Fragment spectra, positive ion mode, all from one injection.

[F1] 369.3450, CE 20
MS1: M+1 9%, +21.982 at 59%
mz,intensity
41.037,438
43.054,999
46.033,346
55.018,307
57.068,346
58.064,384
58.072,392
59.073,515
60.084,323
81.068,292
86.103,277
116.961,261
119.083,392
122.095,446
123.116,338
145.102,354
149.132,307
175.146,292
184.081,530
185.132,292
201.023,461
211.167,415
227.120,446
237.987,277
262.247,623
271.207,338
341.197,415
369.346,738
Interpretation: Small ions: 58.064 C3H8N+, 57.068 C4H9+, 55.018 C3H3O+, 43.054 C3H7+, 41.037 C3H5+. Retention time: 15.5 min.

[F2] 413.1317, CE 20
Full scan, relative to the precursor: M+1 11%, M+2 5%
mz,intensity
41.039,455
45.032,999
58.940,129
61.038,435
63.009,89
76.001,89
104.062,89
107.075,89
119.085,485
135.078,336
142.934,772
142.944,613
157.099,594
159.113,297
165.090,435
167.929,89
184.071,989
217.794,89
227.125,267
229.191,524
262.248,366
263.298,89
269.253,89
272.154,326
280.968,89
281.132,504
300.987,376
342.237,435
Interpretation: Small ions: 45.032 C2H5O+, 41.039 C3H5+. Retention time: 15.7 min.

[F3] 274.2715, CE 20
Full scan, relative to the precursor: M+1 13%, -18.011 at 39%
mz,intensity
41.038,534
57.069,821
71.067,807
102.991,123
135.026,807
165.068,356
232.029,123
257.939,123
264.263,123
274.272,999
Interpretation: Tentative composition C16H36NO2+. A better scan would help confirm this. Retention time: 15.9 min.

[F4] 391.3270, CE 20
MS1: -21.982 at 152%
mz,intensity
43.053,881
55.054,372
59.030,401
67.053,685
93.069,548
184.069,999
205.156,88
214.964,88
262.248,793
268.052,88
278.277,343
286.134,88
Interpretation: Small ions: 55.054 C4H7+, 43.053 C3H7+. Retention time: 15.9 min.

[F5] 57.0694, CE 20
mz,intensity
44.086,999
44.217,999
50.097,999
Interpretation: Tentative composition C4H9+. Possibly formed in the source. Retention time: 15.9 min.

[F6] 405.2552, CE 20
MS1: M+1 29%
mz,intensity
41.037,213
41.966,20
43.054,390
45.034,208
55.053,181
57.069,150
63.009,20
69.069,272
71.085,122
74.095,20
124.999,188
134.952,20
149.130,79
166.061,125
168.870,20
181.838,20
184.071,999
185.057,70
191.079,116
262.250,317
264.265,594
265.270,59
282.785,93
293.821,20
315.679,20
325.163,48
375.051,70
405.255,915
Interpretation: Small ions: 71.085 C5H11+, 69.069 C5H9+, 57.069 C4H9+, 55.053 C4H7+, 45.034 C2H5O+, 43.054 C3H7+, 41.037 C3H5+. Retention time: 15.5 min.

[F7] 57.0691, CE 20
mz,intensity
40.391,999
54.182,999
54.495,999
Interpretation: Tentative composition C4H9+. Possibly formed in the source. Some main peaks are unassigned, so the spectrum may be mixed. Retention time: 15.9 min.

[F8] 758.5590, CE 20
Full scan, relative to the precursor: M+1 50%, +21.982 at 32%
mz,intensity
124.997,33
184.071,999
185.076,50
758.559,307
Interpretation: Probably PC 34:2, C42H80NO8P, as [M+H]+. A better scan would help confirm this. Retention time: 16.0 min.
Fragment ions: m/z 758.559 C42H81NO8P+ (precursor); m/z 184.071 C5H15NO4P+

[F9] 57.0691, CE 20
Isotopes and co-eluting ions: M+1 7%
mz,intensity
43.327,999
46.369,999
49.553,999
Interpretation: Tentative composition C4H9+. Possibly formed in the source. Some main peaks are unassigned, so the spectrum may be mixed. Retention time: 15.6 min.

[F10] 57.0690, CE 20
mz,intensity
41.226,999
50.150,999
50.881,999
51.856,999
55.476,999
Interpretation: Tentative composition C4H9+. Possibly formed in the source. Some main peaks are unassigned, so the spectrum may be mixed. Retention time: 15.5 min.

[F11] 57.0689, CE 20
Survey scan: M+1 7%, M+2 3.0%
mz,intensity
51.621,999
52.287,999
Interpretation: Tentative composition C4H9+. Possibly formed in the source. Some main peaks are unassigned, so the spectrum may be mixed. Retention time: 15.9 min.

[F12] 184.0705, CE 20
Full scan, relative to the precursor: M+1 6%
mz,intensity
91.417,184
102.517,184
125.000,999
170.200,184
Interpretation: Composition C5H15NO4P+; not identified further. Possibly formed in the source. Retention time: 15.7 min.
Fragment ions: m/z 125.000 C2H6O4P+ loss of C3H9N

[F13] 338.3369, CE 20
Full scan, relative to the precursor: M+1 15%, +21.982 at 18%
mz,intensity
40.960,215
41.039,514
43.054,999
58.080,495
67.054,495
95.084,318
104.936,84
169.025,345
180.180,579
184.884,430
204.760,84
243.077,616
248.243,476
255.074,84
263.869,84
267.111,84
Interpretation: Tentative composition C22H44NO+. A better scan would help confirm this. Some main peaks are unassigned, so the spectrum may be mixed. Retention time: 15.8 min.

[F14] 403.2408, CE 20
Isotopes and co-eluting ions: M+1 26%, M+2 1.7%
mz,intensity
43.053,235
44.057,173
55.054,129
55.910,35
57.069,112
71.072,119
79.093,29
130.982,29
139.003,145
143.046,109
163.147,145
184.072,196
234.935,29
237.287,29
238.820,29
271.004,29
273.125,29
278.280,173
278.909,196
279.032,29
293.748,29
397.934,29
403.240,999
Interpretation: Small ions: 57.069 C4H9+, 55.054 C4H7+, 43.053 C3H7+. Retention time: 15.8 min.

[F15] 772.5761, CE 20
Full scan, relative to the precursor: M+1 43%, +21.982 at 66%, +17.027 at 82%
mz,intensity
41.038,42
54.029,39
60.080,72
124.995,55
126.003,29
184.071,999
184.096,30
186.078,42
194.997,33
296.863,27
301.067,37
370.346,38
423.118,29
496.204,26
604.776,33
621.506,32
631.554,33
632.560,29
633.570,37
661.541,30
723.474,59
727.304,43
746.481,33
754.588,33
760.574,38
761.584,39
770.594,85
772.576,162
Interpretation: Tentative composition C43H83NO8P+. Retention time: 15.9 min.
Fragment ions: m/z 772.576 C43H83NO8P+ (precursor); m/z 184.071 C5H15NO4P+; m/z 60.080 C3H10N+; m/z 41.038 C3H5+

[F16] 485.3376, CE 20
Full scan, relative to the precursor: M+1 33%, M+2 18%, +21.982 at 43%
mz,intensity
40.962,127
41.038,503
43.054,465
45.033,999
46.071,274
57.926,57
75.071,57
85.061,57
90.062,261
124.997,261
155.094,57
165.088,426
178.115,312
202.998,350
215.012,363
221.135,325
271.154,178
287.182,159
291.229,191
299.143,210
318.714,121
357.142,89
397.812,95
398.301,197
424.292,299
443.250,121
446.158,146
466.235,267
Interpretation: Small ions: 45.033 C2H5O+, 43.054 C3H7+, 41.038 C3H5+. Retention time: 15.5 min.

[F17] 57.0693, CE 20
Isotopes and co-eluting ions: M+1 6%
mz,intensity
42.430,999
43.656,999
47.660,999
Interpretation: Tentative composition C4H9+. Possibly formed in the source. Some main peaks are unassigned, so the spectrum may be mixed. Retention time: 15.4 min.

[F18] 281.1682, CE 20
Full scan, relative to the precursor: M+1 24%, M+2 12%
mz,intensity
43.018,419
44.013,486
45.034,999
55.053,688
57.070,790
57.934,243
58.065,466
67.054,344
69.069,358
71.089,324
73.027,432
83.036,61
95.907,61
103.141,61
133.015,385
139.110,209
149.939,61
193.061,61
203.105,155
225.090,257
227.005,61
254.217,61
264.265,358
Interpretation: Small ions: 73.027 C3H5O2+, 69.069 C5H9+, 58.065 C3H8N+, 57.070 C4H9+, 55.053 C4H7+, 45.034 C2H5O+, 43.018 C2H3O+. Tentative formulas, best first: C11H25N2O6+, score 0.21. Retention time: 15.5 min.

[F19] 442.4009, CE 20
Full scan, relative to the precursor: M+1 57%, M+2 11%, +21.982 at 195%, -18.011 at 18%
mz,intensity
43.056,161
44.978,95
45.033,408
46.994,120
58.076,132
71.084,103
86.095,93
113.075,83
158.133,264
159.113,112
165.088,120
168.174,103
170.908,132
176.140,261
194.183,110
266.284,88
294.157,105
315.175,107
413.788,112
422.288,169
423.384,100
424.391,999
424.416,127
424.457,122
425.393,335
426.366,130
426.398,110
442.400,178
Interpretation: Precursor loses H2O to 424.391. Small ions: 168.174 C11H22N+, 86.095 C5H12N+, 71.084 C5H11+, 45.033 C2H5O+, 43.056 C3H7+. Retention time: 15.7 min.

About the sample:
Sample origin: Homo sapiens
Acquired on: Bruker TIMS tof MS
Sample metadata: extract: untreated raw urine; material: urine; sample source: Urine; factor: Metabolite peak Area
Study: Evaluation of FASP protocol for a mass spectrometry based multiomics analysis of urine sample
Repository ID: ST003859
